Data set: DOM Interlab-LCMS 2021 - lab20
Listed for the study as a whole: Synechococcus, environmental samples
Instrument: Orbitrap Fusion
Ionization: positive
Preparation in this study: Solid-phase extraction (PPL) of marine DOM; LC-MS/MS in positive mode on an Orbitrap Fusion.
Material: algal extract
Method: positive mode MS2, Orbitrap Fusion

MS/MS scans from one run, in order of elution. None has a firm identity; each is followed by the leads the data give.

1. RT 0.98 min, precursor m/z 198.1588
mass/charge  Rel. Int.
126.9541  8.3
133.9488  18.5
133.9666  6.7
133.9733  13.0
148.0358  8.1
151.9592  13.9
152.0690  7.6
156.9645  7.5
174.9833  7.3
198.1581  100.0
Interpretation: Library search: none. No confident formula.

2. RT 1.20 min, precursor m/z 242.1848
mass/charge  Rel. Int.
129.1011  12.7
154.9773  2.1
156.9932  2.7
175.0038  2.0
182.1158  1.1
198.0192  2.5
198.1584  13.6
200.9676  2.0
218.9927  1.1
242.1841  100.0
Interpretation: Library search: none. Formula candidates: C12H24N3O2+ (36% of fragment height). Low-mass fragments fit 129.1011 C6H13N2O+.

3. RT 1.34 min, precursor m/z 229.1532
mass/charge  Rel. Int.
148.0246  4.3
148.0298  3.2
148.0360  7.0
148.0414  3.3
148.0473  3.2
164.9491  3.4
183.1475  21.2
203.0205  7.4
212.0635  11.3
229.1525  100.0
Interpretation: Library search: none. No confident formula. Mass differences fit CH2O2 to 183.1475.

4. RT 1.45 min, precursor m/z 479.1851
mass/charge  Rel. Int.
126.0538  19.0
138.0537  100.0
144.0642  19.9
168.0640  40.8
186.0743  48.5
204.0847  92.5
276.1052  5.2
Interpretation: [M+H-H2O]+ of C19H32N2O13; probably (NAG)(NAM)-None, CC(=O)NC1C(OC2C(CO)OC(O)C(NC(C)=O)C2OC(C)C(=O)O)OC(CO)C(O)C1O or a near isomer. Confidence 0.82.
Peaks:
m/z 126.0538 C6H8NO2+
m/z 138.0537 C7H8NO2+
m/z 144.0642 C6H10NO3+
m/z 168.0640 C8H10NO3+
m/z 186.0743 C8H12NO4+
m/z 204.0847 C8H14NO5+
m/z 276.1052 C11H18NO7+
Structure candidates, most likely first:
(NAG)(NAM)-None, CC(=O)NC1C(OC2C(CO)OC(O)C(NC(C)=O)C2OC(C)C(=O)O)OC(CO)C(O)C1O as [M+H-H2O]+, p=0.40
(NAG)(anNAM)-None, CC(=O)NC1C(OC2C3COC(O3)C(NC(C)=O)C2OC(C)C(=O)O)OC(CO)C(O)C1O as [M+H]+, p=0.07
beta-MurNAc-(1->4)-GlcpNAc, CC(=O)NC1C(O)OC(CO)C(OC2OC(CO)C(O)C(OC(C)C(=O)O)C2NC(C)=O)C1O as [M+H-H2O]+, p=0.07
CC(=O)NC1C(OC(=O)C(C)OC2C(O)C(CO)OC(O)C2NC(C)=O)OC(CO)C(O)C1O as [M+H-H2O]+, p=0.03
not listed, p=0.43

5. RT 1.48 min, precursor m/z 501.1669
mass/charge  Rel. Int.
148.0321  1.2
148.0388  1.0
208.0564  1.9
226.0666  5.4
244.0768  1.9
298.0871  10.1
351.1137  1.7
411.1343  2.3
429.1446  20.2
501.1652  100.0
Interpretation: Likely (NAG)(anNAM)-None, CC(=O)NC1C(OC2C3COC(O3)C(NC(C)=O)C2OC(C)C(=O)O)OC(CO)C(O)C1O (C19H30N2O12, [M+Na]+). Confidence 0.77.
Peaks:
m/z 208.0564 C8H11NNaO4+
m/z 226.0666 C8H13NNaO5+
m/z 244.0768 C8H15NNaO6+
m/z 298.0871 C11H17NNaO7+
m/z 351.1137 C14H20N2NaO7+
m/z 411.1343 C16H24N2NaO9+ loss of C3H6O3
m/z 429.1446 C16H26N2NaO10+ loss of C3H4O2
m/z 501.1652 C19H30N2NaO12+ (precursor)
Structure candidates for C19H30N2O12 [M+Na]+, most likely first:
(NAG)(anNAM)-None, CC(=O)NC1C(OC2C3COC(O3)C(NC(C)=O)C2OC(C)C(=O)O)OC(CO)C(O)C1O, p=0.77
not listed, p=0.23

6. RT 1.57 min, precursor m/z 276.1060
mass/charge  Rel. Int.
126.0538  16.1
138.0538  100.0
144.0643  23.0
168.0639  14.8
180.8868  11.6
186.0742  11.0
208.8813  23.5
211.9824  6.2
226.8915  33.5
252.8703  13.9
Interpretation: Ion formula probably C11H18NO7+. Possibly formed in the source. Confidence 0.87.
Peaks:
m/z 126.0538 C6H8NO2+
m/z 138.0538 C7H8NO2+
m/z 144.0643 C6H10NO3+
m/z 168.0639 C8H10NO3+
m/z 186.0742 C8H12NO4+ loss of C3H6O3

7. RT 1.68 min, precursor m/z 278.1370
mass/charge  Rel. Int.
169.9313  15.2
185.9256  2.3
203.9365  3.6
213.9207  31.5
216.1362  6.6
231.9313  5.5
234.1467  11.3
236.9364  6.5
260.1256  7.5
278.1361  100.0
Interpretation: Ion formula probably C15H20NO4+. This ion alone may not settle the call.

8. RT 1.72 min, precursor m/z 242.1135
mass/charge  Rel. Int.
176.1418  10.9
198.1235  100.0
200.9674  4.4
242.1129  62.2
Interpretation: Ion formula probably C13H17NNaO2+. Confidence 0.68.
Peaks:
m/z 198.1235 C12H17NNa+ loss of CO2
m/z 242.1129 C13H17NNaO2+ (precursor)

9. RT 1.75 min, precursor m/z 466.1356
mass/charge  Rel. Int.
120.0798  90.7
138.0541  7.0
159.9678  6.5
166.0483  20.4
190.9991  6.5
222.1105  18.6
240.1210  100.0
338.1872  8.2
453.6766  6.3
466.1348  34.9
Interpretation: Ion formula probably C18H28NO11S+. Confidence 0.65.
Peaks:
m/z 120.0798 C8H10N+
m/z 138.0541 C7H8NO2+
m/z 159.9678 C4H2NO4S+
m/z 166.0483 C8H8NO3+
m/z 190.9991 C6H7O5S+
m/z 222.1105 C12H16NO3+
m/z 240.1210 C12H18NO4+
m/z 466.1348 C18H28NO11S+ (precursor)
Structure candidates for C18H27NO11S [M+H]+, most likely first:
NC(Cc1ccccc1)C(=O)OCC(O)COC1OC(CS(=O)(=O)O)C(O)C(O)C1O (in silico), p=0.14
not listed, p=0.86

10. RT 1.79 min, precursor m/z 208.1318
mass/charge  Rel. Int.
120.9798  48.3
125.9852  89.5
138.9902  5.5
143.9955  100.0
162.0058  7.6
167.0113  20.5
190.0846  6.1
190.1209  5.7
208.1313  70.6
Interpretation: Ion formula probably C12H18NO2+. Possibly formed in the source. Some main peaks are unassigned, so the spectrum may be mixed.

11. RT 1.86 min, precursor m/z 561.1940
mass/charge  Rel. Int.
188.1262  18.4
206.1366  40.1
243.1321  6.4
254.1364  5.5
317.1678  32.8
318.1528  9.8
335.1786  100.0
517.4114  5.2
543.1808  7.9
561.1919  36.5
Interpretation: Ion formula probably C20H37N2O14S+. Confidence 0.65.
Peaks:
m/z 188.1262 C9H18NO3+
m/z 206.1366 C9H20NO4+
m/z 243.1321 C11H19N2O4+
m/z 254.1364 C13H20NO4+
m/z 317.1678 C14H25N2O6+
m/z 318.1528 C14H24NO7+
m/z 335.1786 C14H27N2O7+
m/z 543.1808 C20H35N2O13S+ loss of H2O
m/z 561.1919 C20H37N2O14S+ (precursor)

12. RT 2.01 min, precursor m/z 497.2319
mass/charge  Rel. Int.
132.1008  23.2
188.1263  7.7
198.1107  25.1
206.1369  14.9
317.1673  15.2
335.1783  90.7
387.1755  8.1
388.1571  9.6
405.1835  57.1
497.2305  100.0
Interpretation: Ion formula probably C20H37N2O12+. A better scan would help confirm this. Confidence 0.70.
Peaks:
m/z 132.1008 C6H14NO2+
m/z 188.1263 C9H18NO3+
m/z 198.1107 C10H16NO3+
m/z 206.1369 C9H20NO4+
m/z 317.1673 C14H25N2O6+
m/z 335.1783 C14H27N2O7+
m/z 388.1571 C17H26NO9+
m/z 405.1835 C17H29N2O9+ loss of C3H8O3
m/z 497.2305 C20H37N2O12+ (precursor)

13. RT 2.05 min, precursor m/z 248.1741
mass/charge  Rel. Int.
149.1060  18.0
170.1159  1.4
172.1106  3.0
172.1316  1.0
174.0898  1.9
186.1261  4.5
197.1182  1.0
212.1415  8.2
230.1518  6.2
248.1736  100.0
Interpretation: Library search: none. No confident formula. Low-mass fragments fit 172.1106 C12H14N+, 149.1060 C9H13N2+.

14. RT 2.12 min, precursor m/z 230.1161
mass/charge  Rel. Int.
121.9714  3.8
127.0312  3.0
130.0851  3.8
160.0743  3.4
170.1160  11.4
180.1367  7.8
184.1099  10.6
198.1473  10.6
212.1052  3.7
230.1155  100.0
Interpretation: Composition C14H16NO2+; not identified further.

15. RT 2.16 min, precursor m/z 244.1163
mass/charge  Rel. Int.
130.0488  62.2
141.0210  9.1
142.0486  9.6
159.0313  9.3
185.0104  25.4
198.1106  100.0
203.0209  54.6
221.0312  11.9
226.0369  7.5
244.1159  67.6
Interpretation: Likely formula C11H17NO5 ([M+H]+, ion C11H18NO5+). Confidence 0.73.
Peaks:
m/z 130.0488 C5H8NO3+
m/z 142.0486 C6H8NO3+
m/z 198.1106 C10H16NO3+ loss of CH2O2
m/z 244.1159 C11H18NO5+ (precursor)
Structure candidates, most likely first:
CC(C)CC(C(=O)O)N1C(=O)CCC1C(=O)O as [M+H]+ (in silico), p=0.08
CC(C)CC(C(=O)O)N1CC(C(=O)O)CC1=O as [M+H]+, p=0.06
Leucinopine, CC(C)CC(NC(CCC(=O)O)C(=O)O)C(=O)O as [M+H-H2O]+, p=0.05
not listed, p=0.81

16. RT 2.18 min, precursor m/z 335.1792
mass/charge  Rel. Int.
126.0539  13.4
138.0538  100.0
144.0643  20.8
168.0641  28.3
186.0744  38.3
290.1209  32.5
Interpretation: Ion formula probably C14H27N2O7+. Confidence 0.77.
Peaks:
m/z 126.0539 C6H8NO2+
m/z 138.0538 C7H8NO2+
m/z 144.0643 C6H10NO3+
m/z 168.0641 C8H10NO3+
m/z 186.0744 C8H12NO4+
m/z 290.1209 C12H20NO7+ loss of C2H7N

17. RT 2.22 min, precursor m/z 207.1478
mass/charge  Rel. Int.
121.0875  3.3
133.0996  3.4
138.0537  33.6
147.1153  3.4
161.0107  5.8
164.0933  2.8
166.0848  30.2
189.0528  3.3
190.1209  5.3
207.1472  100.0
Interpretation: Ion formula probably C12H19N2O+. This spectrum alone may not be enough to confirm it.

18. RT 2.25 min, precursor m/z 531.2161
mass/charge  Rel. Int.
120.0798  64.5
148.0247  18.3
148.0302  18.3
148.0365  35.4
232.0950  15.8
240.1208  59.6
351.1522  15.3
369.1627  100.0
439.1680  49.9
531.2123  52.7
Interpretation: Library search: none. No confident formula. Mass differences fit C6H10O5 to 369.1627, C6H12O6 to 351.1522. Low-mass fragments fit 120.0798 C8H10N+.

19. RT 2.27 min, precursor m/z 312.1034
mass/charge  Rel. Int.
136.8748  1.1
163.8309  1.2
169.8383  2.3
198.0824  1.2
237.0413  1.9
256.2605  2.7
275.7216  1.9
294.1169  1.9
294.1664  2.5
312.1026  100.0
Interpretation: Composition C12H19NNaO7+; not identified further. This ion alone may not settle the call.

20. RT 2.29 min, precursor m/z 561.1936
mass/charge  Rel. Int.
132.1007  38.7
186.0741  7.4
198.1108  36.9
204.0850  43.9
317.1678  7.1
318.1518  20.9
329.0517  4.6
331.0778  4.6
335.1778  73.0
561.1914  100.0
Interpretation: Ion formula probably C20H37N2O14S+. Confidence 0.53.
Peaks:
m/z 132.1007 C6H14NO2+
m/z 186.0741 C8H12NO4+
m/z 198.1108 C10H16NO3+
m/z 204.0850 C8H14NO5+
m/z 317.1678 C14H25N2O6+
m/z 318.1518 C14H24NO7+
m/z 329.0517 C10H17O10S+
m/z 331.0778 C9H19N2O9S+
m/z 335.1778 C14H27N2O7+
m/z 561.1914 C20H37N2O14S+ (precursor)

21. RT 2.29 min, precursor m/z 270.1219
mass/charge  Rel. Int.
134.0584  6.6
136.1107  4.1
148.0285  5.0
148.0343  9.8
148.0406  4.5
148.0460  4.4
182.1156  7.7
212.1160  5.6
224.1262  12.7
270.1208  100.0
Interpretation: Ion formula probably C15H16N3O2+. This spectrum alone may not be enough to confirm it.

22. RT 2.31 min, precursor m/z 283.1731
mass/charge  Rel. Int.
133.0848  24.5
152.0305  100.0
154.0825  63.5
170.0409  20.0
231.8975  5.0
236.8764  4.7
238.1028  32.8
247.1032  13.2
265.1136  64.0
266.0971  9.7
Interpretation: Composition C12H27O7+; not identified further. A better scan would help confirm this.

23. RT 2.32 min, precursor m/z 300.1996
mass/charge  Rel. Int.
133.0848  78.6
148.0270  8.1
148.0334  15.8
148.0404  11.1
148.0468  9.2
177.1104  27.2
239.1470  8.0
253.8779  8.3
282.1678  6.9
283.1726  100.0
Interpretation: Ion formula probably C12H30NO7+. Confidence 0.69.
Peaks:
m/z 133.0848 C6H13O3+
m/z 239.1470 C10H23O6+ loss of C2H7NO
m/z 283.1726 C12H27O7+ loss of NH3
Structure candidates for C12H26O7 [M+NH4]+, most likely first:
Hexaethylene glycol, OCCOCCOCCOCCOCCOCCO, p=0.25
COC(COCCOCCOCC(OC)OC)OC, p=0.03
not listed, p=0.72

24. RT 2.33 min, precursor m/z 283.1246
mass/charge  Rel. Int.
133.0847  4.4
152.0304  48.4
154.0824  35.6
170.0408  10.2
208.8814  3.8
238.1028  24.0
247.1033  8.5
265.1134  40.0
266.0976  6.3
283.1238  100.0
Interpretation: Tentatively gamma-Glutamylleucine, CC(C)CC(NC(=O)CCC(N)C(=O)O)C(=O)O or a related isomer (C11H20N2O5, [M+Na]+). Class: Carboxylic acids and derivatives. Confidence 0.53.
Peaks:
m/z 133.0847 C6H13O3+
m/z 152.0304 C5H7NNaO3+
m/z 154.0824 C6H13NNaO2+
m/z 170.0408 C5H9NNaO4+
m/z 238.1028 C10H17NNaO4+ loss of CH3NO
m/z 265.1134 C11H18N2NaO4+ loss of H2O
m/z 266.0976 C11H17NNaO5+ loss of NH3
m/z 283.1238 C11H20N2NaO5+ (precursor)
Structure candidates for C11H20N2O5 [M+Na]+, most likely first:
gamma-Glutamylleucine, CC(C)CC(NC(=O)CCC(N)C(=O)O)C(=O)O, p=0.14
gamma-Glu-Ile, CCC(C)C(NC(=O)CCC(N)C(=O)O)C(=O)O, p=0.05
not listed, p=0.81

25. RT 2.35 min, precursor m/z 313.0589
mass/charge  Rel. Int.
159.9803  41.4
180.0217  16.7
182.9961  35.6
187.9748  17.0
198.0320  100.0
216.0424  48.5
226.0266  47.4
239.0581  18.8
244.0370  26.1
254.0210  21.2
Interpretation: Likely iron adduct ion: FeC12H19NO5+. Confidence 0.90.

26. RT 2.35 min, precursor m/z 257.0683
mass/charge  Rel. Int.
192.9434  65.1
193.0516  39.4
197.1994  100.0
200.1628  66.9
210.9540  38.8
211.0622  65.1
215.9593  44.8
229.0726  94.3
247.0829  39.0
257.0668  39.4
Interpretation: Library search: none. No confident formula. Mass differences fit CO to 229.0726, CH2O2 to 211.0622, CH2O2 + H2O to 193.0516.

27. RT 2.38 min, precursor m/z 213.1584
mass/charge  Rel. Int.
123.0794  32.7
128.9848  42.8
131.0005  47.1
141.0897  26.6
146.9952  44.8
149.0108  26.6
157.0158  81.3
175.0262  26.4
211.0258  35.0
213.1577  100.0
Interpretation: Ion formula probably C11H21N2O2+. Some main peaks are unassigned, so the spectrum may be mixed.

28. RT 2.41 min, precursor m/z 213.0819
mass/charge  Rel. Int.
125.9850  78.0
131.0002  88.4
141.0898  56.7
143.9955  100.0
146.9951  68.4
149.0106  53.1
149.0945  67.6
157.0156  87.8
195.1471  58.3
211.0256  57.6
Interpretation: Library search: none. No confident formula. Low-mass fragments fit 149.0945 C10H13O+, 141.0898 C8H13O2+.

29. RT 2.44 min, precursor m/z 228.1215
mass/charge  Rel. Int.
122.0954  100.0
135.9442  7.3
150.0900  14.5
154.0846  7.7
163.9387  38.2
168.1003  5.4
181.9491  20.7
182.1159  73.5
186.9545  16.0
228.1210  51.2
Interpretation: Likely formula C11H17NO4 ([M+H]+, ion C11H18NO4+). Confidence 0.81.
Peaks:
m/z 122.0954 C8H12N+
m/z 150.0900 C9H12NO+ loss of C2H6O3
m/z 154.0846 C8H12NO2+ loss of C3H6O2
m/z 168.1003 C9H14NO2+ loss of C2H4O2
m/z 182.1159 C10H16NO2+ loss of CH2O2
m/z 228.1210 C11H18NO4+ (precursor)

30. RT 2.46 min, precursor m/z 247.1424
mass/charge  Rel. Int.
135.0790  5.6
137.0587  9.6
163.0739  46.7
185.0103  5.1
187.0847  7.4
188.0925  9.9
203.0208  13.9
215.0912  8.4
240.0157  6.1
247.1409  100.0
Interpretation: Ion formula probably C14H19N2O2+. Confidence 0.70.
Peaks:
m/z 135.0790 C9H11O+
m/z 137.0587 C8H9O2+
m/z 163.0739 C10H11O2+ loss of C4H8N2
m/z 187.0847 C11H11N2O+ loss of C3H8O
m/z 188.0925 C11H12N2O+•
m/z 247.1409 C14H19N2O2+ (precursor)

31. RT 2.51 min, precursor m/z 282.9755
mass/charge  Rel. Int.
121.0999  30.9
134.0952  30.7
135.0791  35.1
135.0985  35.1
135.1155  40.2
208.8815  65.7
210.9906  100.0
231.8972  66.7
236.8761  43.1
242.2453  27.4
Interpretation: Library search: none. No confident formula.

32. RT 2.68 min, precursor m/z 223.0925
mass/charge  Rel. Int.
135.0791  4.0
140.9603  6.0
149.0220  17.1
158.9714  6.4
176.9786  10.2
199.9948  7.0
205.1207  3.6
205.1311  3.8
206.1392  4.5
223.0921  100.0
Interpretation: Composition C10H16NaO4+; not identified further. This ion alone may not settle the call.

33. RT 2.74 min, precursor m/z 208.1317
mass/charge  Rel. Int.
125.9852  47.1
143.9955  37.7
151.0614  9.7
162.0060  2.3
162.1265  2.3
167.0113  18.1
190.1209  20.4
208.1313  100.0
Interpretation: Composition C12H18NO2+; not identified further. A better scan would help confirm this.

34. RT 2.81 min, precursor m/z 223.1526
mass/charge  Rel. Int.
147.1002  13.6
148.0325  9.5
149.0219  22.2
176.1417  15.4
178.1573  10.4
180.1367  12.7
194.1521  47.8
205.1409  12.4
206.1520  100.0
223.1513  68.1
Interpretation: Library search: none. No confident formula. Mass differences fit H2O to 205.1409. Low-mass fragments fit 147.1002 C7H15O3+.
